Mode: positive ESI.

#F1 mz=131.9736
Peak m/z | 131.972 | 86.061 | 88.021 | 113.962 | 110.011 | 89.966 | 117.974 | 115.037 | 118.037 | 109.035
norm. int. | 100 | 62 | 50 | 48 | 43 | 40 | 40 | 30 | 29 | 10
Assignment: Mass differences fit H2O to 113.962. It comes off at 2.4 min.

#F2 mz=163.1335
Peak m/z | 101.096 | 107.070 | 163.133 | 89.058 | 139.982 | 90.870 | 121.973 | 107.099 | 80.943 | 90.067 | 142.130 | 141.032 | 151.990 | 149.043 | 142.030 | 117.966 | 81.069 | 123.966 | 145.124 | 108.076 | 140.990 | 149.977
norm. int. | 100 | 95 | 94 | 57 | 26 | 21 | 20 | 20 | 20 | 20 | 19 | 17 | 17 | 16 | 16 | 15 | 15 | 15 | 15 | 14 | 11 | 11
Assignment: C8H19O3+; most likely C8H18O3 as [M+H]+. No structure assigned. It comes off at 3.0 min.

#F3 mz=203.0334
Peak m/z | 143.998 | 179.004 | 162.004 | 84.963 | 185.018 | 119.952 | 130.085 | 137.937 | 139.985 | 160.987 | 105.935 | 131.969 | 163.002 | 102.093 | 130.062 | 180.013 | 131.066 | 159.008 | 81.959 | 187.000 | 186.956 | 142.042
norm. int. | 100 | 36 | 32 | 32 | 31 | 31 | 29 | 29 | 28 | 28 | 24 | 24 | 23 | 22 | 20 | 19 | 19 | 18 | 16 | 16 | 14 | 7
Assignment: Mass differences fit C3H6 to 160.987. It comes off at 3.7 min.

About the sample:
MS platform: maXis
Study design: Skin swabs from Hadza people and from chimpanzees, plus environmental items such as repellents, were profiled by untargeted LC-MS/MS. The design compares skin of different body sites and species against control blanks.
Method: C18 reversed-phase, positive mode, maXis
Run type: blank
Title: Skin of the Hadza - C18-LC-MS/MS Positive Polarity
